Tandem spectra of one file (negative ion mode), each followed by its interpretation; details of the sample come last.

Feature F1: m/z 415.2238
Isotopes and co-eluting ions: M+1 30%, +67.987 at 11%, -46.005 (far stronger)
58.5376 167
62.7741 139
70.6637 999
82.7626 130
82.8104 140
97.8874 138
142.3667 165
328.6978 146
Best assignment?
Tentative composition C23H31N2O5-. This scan alone may not settle the call. Much of the strong signal is not assigned to this ion. Elutes at 1355 s. Energy setting: 21.5.

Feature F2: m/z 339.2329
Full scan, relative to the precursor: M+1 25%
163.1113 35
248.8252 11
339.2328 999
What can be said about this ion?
Likely 2,2`-Methylenebis(6-tert-butyl-p-cresol), Cc1cc(Cc2cc(C)cc(C(C)(C)C)c2O)c(O)c(C(C)(C)C)c1 (C23H32O2, [M-H]-). Elutes at 1353 s. Energy setting: 21.5.

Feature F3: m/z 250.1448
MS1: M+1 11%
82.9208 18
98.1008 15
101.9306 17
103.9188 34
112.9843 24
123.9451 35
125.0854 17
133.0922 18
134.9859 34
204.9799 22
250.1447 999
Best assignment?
Reads as inorganic or metal-containing ion. (p = 0.80). Elutes at 1352 s. Energy setting: 21.5.

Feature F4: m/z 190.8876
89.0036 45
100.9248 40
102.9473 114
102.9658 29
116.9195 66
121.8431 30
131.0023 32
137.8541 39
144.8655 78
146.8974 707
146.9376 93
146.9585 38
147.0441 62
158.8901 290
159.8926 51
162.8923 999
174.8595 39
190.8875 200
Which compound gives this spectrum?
Reads as inorganic or metal-containing ion. (p = 0.80) The spectrum may be mixed. Elutes at 1363 s. Energy setting: 21.5.

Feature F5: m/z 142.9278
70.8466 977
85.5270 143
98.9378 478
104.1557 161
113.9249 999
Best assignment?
Reads as inorganic or metal-containing ion. This scan alone may not settle the call. (p = 0.78) The spectrum may be mixed. Elutes at 1360 s. Energy setting: 21.5.

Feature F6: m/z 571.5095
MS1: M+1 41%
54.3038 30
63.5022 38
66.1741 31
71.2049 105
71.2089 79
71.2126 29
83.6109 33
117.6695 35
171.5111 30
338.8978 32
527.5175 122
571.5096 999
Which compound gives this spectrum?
Tentative composition C38H67O3-. This scan alone may not settle the call. Elutes at 1356 s. Energy setting: 21.5.

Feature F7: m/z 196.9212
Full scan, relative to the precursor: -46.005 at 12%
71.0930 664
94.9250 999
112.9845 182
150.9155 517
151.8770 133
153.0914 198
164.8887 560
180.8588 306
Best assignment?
Reads as inorganic or metal-containing ion. (p = 0.80). Elutes at 1357 s. Energy setting: 21.5.

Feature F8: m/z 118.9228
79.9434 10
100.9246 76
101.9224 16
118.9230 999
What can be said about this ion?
Reads as inorganic or metal-containing ion. This scan alone may not settle the call. (p = 0.78) The spectrum may be mixed. Elutes at 1363 s. Energy setting: 21.5.

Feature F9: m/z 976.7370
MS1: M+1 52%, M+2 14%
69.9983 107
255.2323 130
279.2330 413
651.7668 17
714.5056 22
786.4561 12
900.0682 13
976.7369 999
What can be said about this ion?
Likely formula C57H104NO9P ([M-H]-, ion C57H103NO9P-). (p = 0.97). Elutes at 1355 s. Energy setting: 21.5.
Structure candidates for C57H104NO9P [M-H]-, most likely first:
- CCCCCC=CCC=CCCCCCCCC(=O)NCCOP(=O)(O)OCC(COC(=O)CCCCCCCCCCCCCCC)OC(=O)CCCCCCCC=CCC=CCCCCC 30%
- CCCCCC=CCC=CCCCCCCCC(=O)NCCOP(=O)(O)OCC(COC(=O)CCCCCCCC=CCC=CCCCCC)OC(=O)CCCCCCCCCCCCCCC 14%
- CCCCCC=CCC=CCCCCCCCC(=O)OCC(COP(=O)(O)OCCNC(=O)CCCCCCCCCCCCCCC)OC(=O)CCCCCCCC=CCC=CCCCCC 6%
- other 50%
Peak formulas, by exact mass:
- 255.2323 = C16H31O2-
- 279.2330 = C18H31O2-
- 714.5056 = C39H73NO8P-
- 976.7369 = precursor

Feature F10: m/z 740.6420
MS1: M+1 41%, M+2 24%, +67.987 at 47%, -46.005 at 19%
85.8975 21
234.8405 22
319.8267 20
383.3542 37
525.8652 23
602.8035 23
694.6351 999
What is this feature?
Tentative composition C44H86NO7-. Class: Sphingolipids. (p = 0.88). Elutes at 1359 s. Energy setting: 21.5.
Peak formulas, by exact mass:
- 694.6351 = C43H84NO5-

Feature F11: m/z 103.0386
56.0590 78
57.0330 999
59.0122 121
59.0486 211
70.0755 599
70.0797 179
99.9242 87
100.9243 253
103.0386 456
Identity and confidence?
Mass differences fit CO2 to 59.0486, CH2O2 to 57.0330. Elutes at 1352 s. Energy setting: 21.5.

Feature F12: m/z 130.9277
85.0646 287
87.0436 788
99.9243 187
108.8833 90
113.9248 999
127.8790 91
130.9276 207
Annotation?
Reads as inorganic or metal-containing ion. (p = 0.80) The spectrum may be mixed. Elutes at 1354 s. Energy setting: 21.5.

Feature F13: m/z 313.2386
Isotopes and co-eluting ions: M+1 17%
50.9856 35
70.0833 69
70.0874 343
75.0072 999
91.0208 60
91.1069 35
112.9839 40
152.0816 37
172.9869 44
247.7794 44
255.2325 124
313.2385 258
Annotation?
Ion formula C18H33O4-; adduct and structure open. Much of the strong signal is not assigned to this ion. Elutes at 1354 s. Energy setting: 21.5.

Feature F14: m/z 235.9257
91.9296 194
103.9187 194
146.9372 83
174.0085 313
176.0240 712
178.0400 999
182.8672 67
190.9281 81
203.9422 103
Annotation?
Reads as inorganic or metal-containing ion. This scan alone may not settle the call. (p = 0.78) The spectrum may be mixed. Elutes at 1358 s. Energy setting: 21.5.

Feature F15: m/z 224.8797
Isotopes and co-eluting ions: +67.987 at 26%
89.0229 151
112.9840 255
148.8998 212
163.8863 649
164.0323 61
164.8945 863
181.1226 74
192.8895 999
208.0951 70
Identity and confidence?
Reads as inorganic or metal-containing ion. (p = 0.80). Elutes at 1363 s. Energy setting: 21.5.

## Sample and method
Sample origin: Solanum lycopersicum
Mass spectrometer: Thermo Q Exactive Plus Orbitrap
Treatment: hypoxia (48 h waterlogging)
Strain: Moneymaker
Extract: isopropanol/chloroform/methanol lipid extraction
Material: roots
Method: C30 reversed phase, negative mode
Sample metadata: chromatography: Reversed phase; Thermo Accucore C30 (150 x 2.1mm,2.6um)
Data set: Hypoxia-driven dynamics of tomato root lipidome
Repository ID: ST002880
